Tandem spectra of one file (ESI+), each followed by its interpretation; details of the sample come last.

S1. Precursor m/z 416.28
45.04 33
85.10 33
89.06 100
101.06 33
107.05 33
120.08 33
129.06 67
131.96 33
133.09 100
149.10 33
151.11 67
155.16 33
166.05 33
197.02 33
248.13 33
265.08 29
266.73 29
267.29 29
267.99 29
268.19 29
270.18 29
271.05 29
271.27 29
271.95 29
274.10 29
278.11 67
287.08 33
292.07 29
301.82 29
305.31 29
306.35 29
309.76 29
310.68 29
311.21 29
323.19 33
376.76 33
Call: Best ion formula, uncertain: C18H42NO9+. This spectrum alone may not be enough to confirm it. Retention 0.4 min.

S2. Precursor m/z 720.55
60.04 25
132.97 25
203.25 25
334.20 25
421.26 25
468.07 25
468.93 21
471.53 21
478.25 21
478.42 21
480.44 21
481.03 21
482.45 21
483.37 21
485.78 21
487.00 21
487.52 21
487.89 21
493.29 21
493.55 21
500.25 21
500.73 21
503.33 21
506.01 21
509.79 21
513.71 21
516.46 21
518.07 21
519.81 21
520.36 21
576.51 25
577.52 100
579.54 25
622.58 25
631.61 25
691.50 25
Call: Best ion formula, uncertain: C39H79NO8P+. Retention 0.5 min.

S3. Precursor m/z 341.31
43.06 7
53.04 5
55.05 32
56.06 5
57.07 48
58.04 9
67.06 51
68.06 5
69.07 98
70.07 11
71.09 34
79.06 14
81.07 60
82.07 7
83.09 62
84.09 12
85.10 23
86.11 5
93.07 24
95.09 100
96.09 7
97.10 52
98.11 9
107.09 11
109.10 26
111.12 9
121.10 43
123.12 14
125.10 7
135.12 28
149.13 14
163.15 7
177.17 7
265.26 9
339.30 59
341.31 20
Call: Best ion formula, uncertain: C20H41N2O2+. This spectrum alone may not be enough to confirm it. (p = 0.57). Retention 0.6 min.

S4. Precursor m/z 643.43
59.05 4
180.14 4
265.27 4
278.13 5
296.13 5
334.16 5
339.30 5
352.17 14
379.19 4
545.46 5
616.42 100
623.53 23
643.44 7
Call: Best ion formula, uncertain: C35H64O8P+. Retention 0.7 min.

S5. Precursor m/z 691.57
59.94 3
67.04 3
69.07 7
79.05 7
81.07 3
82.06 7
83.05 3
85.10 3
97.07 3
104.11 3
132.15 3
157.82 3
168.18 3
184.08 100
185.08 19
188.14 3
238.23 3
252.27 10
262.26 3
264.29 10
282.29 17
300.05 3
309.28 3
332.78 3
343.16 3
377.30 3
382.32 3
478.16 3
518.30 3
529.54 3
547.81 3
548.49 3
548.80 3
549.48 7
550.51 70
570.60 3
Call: A weak lead: SM 33:0;O2, C38H79N2O6P, [M+H]+. (p = 0.59). Retention 0.8 min.

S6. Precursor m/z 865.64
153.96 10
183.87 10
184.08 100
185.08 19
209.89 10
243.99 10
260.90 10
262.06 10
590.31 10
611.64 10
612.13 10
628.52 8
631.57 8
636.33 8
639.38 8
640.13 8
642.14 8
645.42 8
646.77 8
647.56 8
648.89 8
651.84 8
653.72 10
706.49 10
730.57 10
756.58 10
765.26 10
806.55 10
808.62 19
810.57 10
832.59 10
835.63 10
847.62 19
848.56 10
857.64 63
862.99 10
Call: Best ion formula, uncertain: C49H90N2O8P+. (p = 0.57). Retention 0.9 min.

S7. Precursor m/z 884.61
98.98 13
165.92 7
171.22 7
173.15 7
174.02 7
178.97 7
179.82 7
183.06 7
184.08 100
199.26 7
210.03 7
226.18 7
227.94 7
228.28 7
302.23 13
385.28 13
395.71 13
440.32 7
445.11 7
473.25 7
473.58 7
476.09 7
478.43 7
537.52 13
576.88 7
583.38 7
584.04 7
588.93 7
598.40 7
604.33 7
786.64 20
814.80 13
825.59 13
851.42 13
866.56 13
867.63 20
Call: Best ion formula, uncertain: C52H87NO8P+. This scan alone may not settle the call. Retention 1.0 min.

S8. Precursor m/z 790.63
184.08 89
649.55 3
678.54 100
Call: Best ion formula, uncertain: C44H89NO8P+. (p = 0.57). Retention 1.8 min.

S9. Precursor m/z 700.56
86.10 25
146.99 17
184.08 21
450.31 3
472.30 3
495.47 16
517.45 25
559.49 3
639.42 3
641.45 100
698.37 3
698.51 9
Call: Best ion formula, uncertain: C40H79NO6P+. Another ion of the same compound would help confirm this. Retention 1.8 min.

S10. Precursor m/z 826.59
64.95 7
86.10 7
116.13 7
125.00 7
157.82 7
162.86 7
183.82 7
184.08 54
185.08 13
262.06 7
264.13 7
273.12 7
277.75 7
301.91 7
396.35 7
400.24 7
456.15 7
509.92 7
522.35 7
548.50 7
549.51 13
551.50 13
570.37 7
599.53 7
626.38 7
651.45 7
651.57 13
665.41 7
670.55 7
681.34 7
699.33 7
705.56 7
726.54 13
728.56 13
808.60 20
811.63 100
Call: Best ion formula, uncertain: C46H85NO9P+. Retention 1.9 min.

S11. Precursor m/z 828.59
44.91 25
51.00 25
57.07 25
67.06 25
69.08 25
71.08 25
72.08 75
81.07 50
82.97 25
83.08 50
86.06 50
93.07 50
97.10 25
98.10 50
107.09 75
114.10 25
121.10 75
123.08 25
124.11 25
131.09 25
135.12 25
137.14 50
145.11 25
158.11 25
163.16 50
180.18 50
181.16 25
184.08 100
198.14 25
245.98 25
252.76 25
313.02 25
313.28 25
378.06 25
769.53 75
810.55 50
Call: Best ion formula, uncertain: C46H85NO9P+. The selected precursor is its M+2 isotope peak. Retention 1.9 min.

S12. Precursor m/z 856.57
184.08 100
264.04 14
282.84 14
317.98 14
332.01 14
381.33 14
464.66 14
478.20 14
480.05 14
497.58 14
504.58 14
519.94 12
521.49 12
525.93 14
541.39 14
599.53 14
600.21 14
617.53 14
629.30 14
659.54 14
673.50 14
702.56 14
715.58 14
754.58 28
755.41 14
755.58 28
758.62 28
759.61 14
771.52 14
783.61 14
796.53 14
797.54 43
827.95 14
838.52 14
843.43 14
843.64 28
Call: Best ion formula, uncertain: C44H84NNaO11P+. Another ion of the same compound would help confirm this. Retention 2.0 min.

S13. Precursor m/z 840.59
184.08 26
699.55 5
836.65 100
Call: Best ion formula, uncertain: C50H83NO7P+. Retention 2.1 min.

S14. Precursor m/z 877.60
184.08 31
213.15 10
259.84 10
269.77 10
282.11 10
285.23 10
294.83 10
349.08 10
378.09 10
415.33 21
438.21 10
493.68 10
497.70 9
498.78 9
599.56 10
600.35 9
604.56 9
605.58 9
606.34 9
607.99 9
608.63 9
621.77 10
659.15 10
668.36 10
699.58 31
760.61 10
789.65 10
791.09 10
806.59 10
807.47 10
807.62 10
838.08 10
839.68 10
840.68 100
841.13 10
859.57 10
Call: Best ion formula, uncertain: C49H86N2O9P+. Another ion of the same compound would help confirm this. Retention 2.1 min.

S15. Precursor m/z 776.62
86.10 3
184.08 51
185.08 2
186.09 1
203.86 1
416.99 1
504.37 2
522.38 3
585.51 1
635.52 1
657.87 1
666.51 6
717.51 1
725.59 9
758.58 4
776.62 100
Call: Ion C43H87NO8P+, likely [M+H]+ of C43H86NO8P; structure open. (p = 0.74). Retention 2.3 min.

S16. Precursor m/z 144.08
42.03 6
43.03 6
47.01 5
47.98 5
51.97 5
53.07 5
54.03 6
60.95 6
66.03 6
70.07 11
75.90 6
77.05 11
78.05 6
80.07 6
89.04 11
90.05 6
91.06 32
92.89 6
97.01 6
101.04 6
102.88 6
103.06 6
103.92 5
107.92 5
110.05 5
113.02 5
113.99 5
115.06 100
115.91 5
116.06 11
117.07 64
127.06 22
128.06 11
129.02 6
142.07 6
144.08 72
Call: Best ion formula, uncertain: C7H14NS+. (p = 0.66). Retention 2.8 min.

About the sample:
Instrument: ABI Sciex 6600 TripleTOF
Study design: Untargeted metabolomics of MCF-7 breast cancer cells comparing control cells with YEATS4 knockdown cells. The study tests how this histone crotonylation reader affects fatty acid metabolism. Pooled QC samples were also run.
Sample metadata: run type: pooled QC; chromatography: Reversed phase; ACQUITY UPLC BEH Amide (100 x 2.1mm,1.7um); material: Breast cancer cells; treatment: quality control
Dataset: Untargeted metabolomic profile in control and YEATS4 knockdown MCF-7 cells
